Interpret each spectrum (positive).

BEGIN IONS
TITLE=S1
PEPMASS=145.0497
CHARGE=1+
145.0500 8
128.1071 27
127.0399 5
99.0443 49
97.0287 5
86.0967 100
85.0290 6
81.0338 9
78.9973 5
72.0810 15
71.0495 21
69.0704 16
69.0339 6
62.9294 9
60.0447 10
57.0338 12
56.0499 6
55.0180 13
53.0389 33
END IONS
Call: Neutral losses: CH2O2 to 99.0443. The spectrum may be mixed. RT = 1198 s CE 40.

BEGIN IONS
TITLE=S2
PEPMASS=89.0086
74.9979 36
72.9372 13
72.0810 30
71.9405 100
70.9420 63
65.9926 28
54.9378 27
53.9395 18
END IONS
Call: Reads as inorganic or metal-containing ion. Estimated probability 0.80. The spectrum may be mixed. RT = 1159 s CE 40.

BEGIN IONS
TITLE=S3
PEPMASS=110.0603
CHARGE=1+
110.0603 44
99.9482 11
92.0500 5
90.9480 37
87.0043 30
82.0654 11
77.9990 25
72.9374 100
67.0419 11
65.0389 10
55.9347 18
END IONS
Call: Tentative composition C6H8NO+. Much of the strong signal is not assigned to this ion. RT = 1193 s CE 40.

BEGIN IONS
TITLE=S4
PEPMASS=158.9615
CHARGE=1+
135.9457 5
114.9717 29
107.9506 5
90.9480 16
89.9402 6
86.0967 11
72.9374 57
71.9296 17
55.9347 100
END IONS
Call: Reads as inorganic or metal-containing ion. Estimated probability 0.80. RT = 1193 s CE 40.

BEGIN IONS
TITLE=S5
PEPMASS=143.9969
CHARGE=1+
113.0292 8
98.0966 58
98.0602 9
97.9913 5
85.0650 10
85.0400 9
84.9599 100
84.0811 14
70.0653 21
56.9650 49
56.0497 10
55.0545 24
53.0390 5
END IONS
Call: Unassigned. The spectrum may be mixed. RT = 1147 s CE 40.

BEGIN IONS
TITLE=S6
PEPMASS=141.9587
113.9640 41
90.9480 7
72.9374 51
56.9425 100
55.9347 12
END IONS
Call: Reads as inorganic or metal-containing ion. Estimated probability 0.80. RT = 1190 s CE 40.

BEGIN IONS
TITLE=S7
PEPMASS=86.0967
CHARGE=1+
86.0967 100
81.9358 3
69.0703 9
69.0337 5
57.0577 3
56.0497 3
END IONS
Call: Ion C5H12N+, likely [M+H]+ of C5H11N; structure open. Estimated probability 0.77. RT = 1199 s CE 40.
Candidates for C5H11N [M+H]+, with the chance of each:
  0.29 Piperidine, C1CCNCC1
  0.07 2,3-dimethylcyclopropan-1-amine, CC1C(C)C1N
  0.07 pentan-2-imine, CCCC(C)=N
  0.57 not listed
Annotated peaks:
  56.0497 C3H6N+
  69.0703 C5H9+
  86.0967 precursor

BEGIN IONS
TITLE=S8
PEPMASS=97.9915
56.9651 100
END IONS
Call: Reads as inorganic or metal-containing ion. A better scan would help confirm this. Estimated probability 0.78. RT = 1149 s CE 40.

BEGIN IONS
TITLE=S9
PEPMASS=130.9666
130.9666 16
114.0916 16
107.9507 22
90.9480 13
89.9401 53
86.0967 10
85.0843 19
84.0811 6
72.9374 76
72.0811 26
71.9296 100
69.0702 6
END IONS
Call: Reads as inorganic or metal-containing ion. Estimated probability 0.80. RT = 1188 s CE 40.

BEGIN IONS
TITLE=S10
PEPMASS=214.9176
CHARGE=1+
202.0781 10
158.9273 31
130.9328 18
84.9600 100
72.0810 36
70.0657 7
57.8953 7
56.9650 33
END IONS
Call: Reads as inorganic or metal-containing ion. Estimated probability 0.80. RT = 1150 s CE 40.

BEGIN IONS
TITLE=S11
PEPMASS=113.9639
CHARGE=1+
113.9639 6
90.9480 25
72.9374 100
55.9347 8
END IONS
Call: Reads as inorganic or metal-containing ion. Estimated probability 0.80. RT = 1183 s CE 40.

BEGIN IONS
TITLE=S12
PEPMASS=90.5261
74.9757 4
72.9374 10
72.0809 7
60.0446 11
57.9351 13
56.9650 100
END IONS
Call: Not annotated. The spectrum may be mixed. RT = 1159 s CE 40.

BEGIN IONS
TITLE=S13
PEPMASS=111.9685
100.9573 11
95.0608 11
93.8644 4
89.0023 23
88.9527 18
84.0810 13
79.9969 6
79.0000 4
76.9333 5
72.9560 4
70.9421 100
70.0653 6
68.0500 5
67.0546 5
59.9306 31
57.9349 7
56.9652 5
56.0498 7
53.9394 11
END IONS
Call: Reads as inorganic or metal-containing ion. Estimated probability 0.80. RT = 1171 s CE 40.

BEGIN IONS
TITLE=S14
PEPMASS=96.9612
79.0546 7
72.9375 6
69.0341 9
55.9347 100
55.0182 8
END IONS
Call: Not annotated. RT = 1200 s CE 40.

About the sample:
Sample origin: Homo sapiens
Acquired on: Thermo Fusion Tribrid Orbitrap
Extract: 80% methanol with 0.1% formic acid
Material: feces
This injection: treatment: defined diet; chromatography: Reversed phase; BEH C18 column (2.1 × 100 mm, 1.7 µm particle size; )
Title: Global profiling for human feces
Accession: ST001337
